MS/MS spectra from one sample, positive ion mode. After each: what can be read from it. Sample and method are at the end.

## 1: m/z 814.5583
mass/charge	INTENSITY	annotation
71.0739	48
86.0973	401	C5H12N+
125.0002	41
134.0971	41	C9H12N+
146.9824	197	C2H5NaO4P+
184.0733	239
313.2062	102
441.2015	212
442.2048	170
487.1638	308
488.1642	68
631.4920	999
632.4958	271
755.4822	289
756.4717	42
814.5545	494	C42H82NNaO10P+ (precursor)
Probably PC 34:1;O2, C42H82NO10P, as [M+Na]+. Confidence 0.81. Retention 5.4 min.

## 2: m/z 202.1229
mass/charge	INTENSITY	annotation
174.0917	432	C11H12NO+ (loss of C2H4)
175.0951	36
202.1230	999	C13H16NO+ (precursor)
[M+H]+ of C13H15NO; best candidate, uncertain: 6-ethoxy-2,4-dimethylquinoline, CCOc1ccc2nc(C)cc(C)c2c1. Confidence 0.66. Retention 5.3 min.
Chance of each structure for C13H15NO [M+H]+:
  6-ethoxy-2,4-dimethylquinoline, CCOc1ccc2nc(C)cc(C)c2c1, p=66%
  something else, p=34%

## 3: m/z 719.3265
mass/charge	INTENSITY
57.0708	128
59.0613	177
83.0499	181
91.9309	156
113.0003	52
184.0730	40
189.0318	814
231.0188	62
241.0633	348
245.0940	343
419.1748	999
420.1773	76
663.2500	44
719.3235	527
Fragments with one fitting formula: 59.0613 C2H7N2+, 57.0708 C4H9+. No confident formula. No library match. Retention 5.4 min.

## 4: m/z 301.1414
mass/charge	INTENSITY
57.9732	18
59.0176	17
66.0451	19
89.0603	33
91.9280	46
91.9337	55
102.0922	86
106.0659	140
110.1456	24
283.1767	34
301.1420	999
Fragments with one fitting formula: 106.0659 C7H8N+, 89.0603 C4H9O2+. Commonly read as 89.0603 (polyethylene glycol unit), though other structures fit. No confident formula. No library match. Retention 5.4 min.

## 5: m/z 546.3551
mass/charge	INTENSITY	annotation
59.0613	166
86.0973	222	C5H12N+
88.1129	72	C5H14N+
91.9330	105
104.1077	999	C5H14NO+
146.9821	232	C2H5NaO4P+
341.3037	118
487.2809	521	C23H45NaO7P+ (loss of C3H9N)
488.2888	60
546.3535	611	C26H54NNaO7P+ (precursor)
C26H54NNaO7P+; most likely C26H54NO7P as [M+Na]+. No structure assigned. Class: Glycerophospholipids. Confidence 0.96. Retention 5.2 min.

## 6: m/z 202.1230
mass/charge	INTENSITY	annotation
174.0918	431	C11H12NO+ (loss of C2H4)
175.0954	36
202.1231	999	C13H16NO+ (precursor)
[M+H]+ of C13H15NO; best candidate, uncertain: 6-ethoxy-2,4-dimethylquinoline, CCOc1ccc2nc(C)cc(C)c2c1. Confidence 0.66. Retention 5.4 min.
Chance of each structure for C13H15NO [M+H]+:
  6-ethoxy-2,4-dimethylquinoline, CCOc1ccc2nc(C)cc(C)c2c1, p=66%
  something else, p=34%

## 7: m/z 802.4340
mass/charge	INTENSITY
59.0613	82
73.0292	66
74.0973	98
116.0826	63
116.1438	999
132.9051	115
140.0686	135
Fragments with one fitting formula: 116.1438 C7H18N+, 74.0973 C4H12N+, 73.0292 C3H5O2+, 59.0613 C2H7N2+. No confident formula. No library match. Retention 5.3 min.

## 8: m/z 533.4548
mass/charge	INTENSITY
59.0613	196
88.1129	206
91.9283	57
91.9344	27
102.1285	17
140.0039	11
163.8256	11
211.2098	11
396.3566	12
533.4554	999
Composition C32H62NaO4+; not identified further. Another ion of the same compound would help confirm this. Retention 5.2 min.

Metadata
Sample origin: Homo sapiens
MS platform: Q-Exactive
Preparation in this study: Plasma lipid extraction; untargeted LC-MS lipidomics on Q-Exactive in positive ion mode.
Material: plasma
Clinical group: early-stage lung cancer
Method: positive mode LC-MS, Q-Exactive
Data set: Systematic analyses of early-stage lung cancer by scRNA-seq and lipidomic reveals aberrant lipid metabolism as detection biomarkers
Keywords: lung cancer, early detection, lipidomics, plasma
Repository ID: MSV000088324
